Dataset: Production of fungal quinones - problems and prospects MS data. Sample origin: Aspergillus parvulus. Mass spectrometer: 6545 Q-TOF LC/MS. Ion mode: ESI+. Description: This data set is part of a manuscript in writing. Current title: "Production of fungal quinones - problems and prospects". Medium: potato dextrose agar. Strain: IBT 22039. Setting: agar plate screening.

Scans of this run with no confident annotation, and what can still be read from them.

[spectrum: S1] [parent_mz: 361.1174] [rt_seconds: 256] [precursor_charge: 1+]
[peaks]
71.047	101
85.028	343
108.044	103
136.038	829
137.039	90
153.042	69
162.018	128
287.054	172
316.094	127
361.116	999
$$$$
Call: Low-mass fragments fit 108.044 C6H6NO+, 85.028 C4H5O2+. Tentative formulas, best first: C14H22N2O7P+ (score 0.16, explains 82%).

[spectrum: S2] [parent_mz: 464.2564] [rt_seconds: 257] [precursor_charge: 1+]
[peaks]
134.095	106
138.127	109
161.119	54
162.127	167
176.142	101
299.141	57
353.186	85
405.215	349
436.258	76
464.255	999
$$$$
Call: Low-mass fragments fit 162.127 C11H16N+, 138.127 C9H16N+, 134.095 C9H12N+. Tentative formulas, best first: C27H34N3O4+ (score 0.41, explains 88%).

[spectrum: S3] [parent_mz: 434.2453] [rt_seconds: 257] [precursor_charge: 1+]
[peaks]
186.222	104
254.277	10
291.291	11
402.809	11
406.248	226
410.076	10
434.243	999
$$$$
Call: C26H32N3O3+; most likely C26H31N3O3 as [M+H]+. No structure assigned. This scan alone may not settle the call.
Candidates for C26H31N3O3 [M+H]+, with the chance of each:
  CC1(C)C=Cc2c(ccc3c2NC2C3CC34NC(=O)C5(CCCN5C3=O)CC4C2(C)C)O1 0.28
  CC1(C)CC(=O)c2c(ccc3c4c([nH]c23)C(C)(C)C2CC35CCCN3CC2(C4)NC5=O)O1 0.06
  none of these 0.66
Peaks:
  m/z 406.248 C25H32N3O2+ loss of CO
  m/z 434.243 C26H32N3O3+ precursor

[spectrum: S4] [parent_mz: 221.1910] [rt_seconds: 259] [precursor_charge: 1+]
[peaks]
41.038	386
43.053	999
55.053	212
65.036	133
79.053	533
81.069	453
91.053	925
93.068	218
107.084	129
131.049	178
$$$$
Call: C15H25O+; most likely C15H24O as [M+H]+. No structure assigned.
Candidates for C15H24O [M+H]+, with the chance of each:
  b-Caryophyllene oxide, C=C1CCC2OC2(C)CCC2C1CC2(C)C 0.08
  6,9,12-Pentadecatrien-2-one, CCC=CCC=CCC=CCCCC(C)=O 0.04
  none of these 0.88
Peaks:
  m/z 41.038 C3H5+
  m/z 43.053 C3H7+
  m/z 79.053 C6H7+
  m/z 81.069 C6H9+
  m/z 91.053 C7H7+
  m/z 93.068 C7H9+
  m/z 107.084 C8H11+

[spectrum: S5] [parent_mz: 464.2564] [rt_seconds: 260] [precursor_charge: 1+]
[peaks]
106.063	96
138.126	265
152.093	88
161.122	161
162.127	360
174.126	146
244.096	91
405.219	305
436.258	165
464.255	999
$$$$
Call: Low-mass fragments fit 174.126 C12H16N+, 162.127 C11H16N+, 138.126 C9H16N+.

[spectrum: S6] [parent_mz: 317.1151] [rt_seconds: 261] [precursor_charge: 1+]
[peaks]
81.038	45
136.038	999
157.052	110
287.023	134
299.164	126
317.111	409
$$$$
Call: C16H17N2O5+; most likely C16H16N2O5 as [M+H]+. No structure assigned. This scan alone may not settle the call.
Peaks:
  m/z 136.038 C7H6NO2+
  m/z 157.052 C10H7NO+•
  m/z 317.111 C16H17N2O5+ precursor

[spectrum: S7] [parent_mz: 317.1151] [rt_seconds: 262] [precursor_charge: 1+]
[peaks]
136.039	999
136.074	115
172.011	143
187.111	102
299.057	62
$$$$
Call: C16H17N2O5+; most likely C16H16N2O5 as [M+H]+. No structure assigned. This scan alone may not settle the call.
Peaks:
  m/z 136.039 C7H6NO2+
  m/z 136.074 C8H10NO+
  m/z 187.111 C13H15O+

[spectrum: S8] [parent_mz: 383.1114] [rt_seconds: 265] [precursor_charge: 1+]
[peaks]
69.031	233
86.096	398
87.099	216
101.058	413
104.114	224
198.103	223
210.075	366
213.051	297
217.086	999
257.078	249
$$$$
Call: Low-mass fragments fit 86.096 C5H12N+.

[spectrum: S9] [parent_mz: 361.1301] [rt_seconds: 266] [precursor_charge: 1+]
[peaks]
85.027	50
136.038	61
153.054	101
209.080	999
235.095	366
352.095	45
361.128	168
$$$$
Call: Best ion formula, uncertain: C19H21O7+.
Peaks:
  m/z 85.027 C4H5O2+
  m/z 153.054 C8H9O3+
  m/z 209.080 C11H13O4+
  m/z 235.095 C13H15O4+
  m/z 361.128 C19H21O7+ precursor

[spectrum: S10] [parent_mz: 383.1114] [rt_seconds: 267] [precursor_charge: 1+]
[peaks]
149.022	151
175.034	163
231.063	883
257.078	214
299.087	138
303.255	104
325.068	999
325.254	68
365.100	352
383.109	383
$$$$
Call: Composition C19H20NaO7+; not identified further. This ion alone may not settle the call.
Peaks:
  m/z 149.022 C8H5O3+
  m/z 175.034 C8H8NaO3+
  m/z 231.063 C13H11O4+
  m/z 257.078 C15H13O4+
  m/z 299.087 C15H16NaO5+ loss of C4H4O2
  m/z 383.109 C19H20NaO7+ precursor

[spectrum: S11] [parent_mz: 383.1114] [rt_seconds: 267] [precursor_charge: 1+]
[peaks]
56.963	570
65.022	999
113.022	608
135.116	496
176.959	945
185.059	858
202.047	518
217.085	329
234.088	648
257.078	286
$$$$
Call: Composition C19H20NaO7+; not identified further. This ion alone may not settle the call.

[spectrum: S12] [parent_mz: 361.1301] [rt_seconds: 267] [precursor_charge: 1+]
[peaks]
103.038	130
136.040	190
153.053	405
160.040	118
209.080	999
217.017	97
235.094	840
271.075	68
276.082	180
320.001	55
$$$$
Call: Best ion formula, uncertain: C19H21O7+.
Peaks:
  m/z 103.038 C4H7O3+
  m/z 153.053 C8H9O3+
  m/z 209.080 C11H13O4+
  m/z 235.094 C13H15O4+
  m/z 271.075 C19H11O2+ loss of H10O5

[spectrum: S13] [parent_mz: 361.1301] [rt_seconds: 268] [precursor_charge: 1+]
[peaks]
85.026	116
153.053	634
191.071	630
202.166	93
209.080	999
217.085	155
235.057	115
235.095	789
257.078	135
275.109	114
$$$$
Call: Best ion formula, uncertain: C19H21O7+.
Peaks:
  m/z 153.053 C8H9O3+
  m/z 209.080 C11H13O4+
  m/z 217.085 C13H13O3+
  m/z 235.095 C13H15O4+
  m/z 257.078 C15H13O4+

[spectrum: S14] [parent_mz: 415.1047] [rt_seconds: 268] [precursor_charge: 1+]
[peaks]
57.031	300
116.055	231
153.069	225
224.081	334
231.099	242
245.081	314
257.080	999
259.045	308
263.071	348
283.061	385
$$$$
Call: Best ion formula, uncertain: C21H19O9+. This scan alone may not settle the call.

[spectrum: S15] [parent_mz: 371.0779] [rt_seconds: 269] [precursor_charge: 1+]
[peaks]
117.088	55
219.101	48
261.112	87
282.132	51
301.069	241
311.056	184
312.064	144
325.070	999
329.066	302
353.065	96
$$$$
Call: Best ion formula, uncertain: C19H15O8+. This scan alone may not settle the call.
Peaks:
  m/z 301.069 C16H13O6+ loss of C3H2O2
  m/z 325.070 C18H13O6+ loss of CH2O2
  m/z 353.065 C19H13O7+ loss of H2O

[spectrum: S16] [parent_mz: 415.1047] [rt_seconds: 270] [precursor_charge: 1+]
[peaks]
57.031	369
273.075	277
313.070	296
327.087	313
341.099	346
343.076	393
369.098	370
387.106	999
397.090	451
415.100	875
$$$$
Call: Best ion formula, uncertain: C21H19O9+.
Peaks:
  m/z 273.075 C15H13O5+
  m/z 313.070 C17H13O6+
  m/z 341.099 C19H17O6+ loss of C2H2O3
  m/z 387.106 C20H19O8+ loss of CO
  m/z 397.090 C21H17O8+ loss of H2O
  m/z 415.100 C21H19O9+ precursor

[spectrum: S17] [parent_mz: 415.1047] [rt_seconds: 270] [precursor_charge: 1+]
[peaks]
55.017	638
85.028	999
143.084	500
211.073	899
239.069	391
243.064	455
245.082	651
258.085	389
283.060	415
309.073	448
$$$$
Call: Mass differences fit C5H8O4 to 283.060, C6H8O6 to 239.069. Low-mass fragments fit 143.084 C11H11+, 85.028 C4H5O2+, 55.017 C3H3O+.

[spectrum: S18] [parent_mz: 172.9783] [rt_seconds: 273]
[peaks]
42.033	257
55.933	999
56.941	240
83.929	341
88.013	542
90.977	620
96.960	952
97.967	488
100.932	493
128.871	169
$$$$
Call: Likely inorganic or metal-containing ion.

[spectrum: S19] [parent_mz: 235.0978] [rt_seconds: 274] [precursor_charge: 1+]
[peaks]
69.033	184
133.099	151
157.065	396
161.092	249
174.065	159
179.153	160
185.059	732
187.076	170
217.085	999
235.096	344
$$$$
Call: C13H15O4+; most likely C13H14O4 as [M+H]+. No structure assigned.
Peaks:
  m/z 69.033 C4H5O+
  m/z 174.065 C11H10O2+•
  m/z 185.059 C12H9O2+ loss of CH6O2
  m/z 217.085 C13H13O3+ loss of H2O
  m/z 235.096 C13H15O4+ precursor

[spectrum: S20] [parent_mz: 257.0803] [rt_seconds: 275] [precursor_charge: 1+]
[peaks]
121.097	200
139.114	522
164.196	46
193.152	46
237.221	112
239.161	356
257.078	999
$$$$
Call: Composition C13H14NaO4+; not identified further. This ion alone may not settle the call.

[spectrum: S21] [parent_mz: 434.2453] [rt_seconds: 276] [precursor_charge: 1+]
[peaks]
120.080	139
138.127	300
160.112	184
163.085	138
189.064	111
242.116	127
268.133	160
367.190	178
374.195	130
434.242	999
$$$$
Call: Low-mass fragments fit 160.112 C11H14N+, 138.127 C9H16N+, 120.080 C8H10N+.

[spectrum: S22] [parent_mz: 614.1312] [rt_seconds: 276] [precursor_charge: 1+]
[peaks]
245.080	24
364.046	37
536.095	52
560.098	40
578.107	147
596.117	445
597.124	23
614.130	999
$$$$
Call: Tentative formulas, best first: C32H24NO12+ (score 0.46, explains 72%).

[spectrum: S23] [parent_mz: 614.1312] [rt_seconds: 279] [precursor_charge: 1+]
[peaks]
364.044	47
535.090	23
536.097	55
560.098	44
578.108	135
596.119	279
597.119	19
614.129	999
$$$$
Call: Tentative formulas, best first: C29H24F3N3O7P+ (score 0.43, explains 100%); C27H27F3NO10S+ (score 0.43, explains 94%); C27H29NNaO12S+ (score 0.13, explains 94%).

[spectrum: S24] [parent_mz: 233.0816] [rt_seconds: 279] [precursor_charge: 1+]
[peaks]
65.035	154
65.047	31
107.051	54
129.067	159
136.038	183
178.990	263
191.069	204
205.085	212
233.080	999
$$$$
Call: Best ion formula, uncertain: C13H13O4+. This scan alone may not settle the call.

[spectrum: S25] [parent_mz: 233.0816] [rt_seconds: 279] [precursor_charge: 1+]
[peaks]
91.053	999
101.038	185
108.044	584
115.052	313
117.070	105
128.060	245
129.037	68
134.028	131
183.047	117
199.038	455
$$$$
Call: Best ion formula, uncertain: C13H13O4+.
Peaks:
  m/z 91.053 C7H7+
  m/z 101.038 C8H5+
  m/z 117.070 C9H9+
  m/z 199.038 C12H7O3+ loss of CH6O

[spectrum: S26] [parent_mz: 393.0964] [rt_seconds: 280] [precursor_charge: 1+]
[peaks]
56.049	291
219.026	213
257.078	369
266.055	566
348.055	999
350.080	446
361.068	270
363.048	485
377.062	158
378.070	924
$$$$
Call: Best ion formula, uncertain: C20H16F3O5+.

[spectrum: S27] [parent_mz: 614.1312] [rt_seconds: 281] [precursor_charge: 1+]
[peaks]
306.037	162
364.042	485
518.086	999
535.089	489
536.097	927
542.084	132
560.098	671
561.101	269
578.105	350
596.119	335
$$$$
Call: Mass differences fit 2 H2O to 578.105. Tentative formulas, best first: C26H26F2NO14+ (score 0.33, explains 100%).

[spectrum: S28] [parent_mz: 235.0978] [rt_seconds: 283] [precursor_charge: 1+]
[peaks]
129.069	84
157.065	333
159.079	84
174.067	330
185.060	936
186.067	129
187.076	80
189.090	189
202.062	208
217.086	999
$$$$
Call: Composition C13H15O4+; not identified further. This scan alone may not settle the call.
Peaks:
  m/z 129.069 C10H9+
  m/z 159.079 C11H11O+ loss of C2H4O3
  m/z 174.067 C11H10O2+•
  m/z 185.060 C12H9O2+ loss of CH6O2
  m/z 186.067 C12H10O2+•
  m/z 189.090 C12H13O2+ loss of CH2O2

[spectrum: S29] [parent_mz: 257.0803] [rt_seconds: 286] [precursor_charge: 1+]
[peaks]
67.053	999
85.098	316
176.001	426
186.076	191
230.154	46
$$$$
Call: C13H14NaO4+; most likely C13H14O4 as [M+Na]+. No structure assigned. This ion alone may not settle the call.
Peaks:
  m/z 67.053 C5H7+

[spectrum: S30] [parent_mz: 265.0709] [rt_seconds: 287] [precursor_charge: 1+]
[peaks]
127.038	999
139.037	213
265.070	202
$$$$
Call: Tentative formulas, best first: C13H13O6+ (score 0.28, explains 75%).
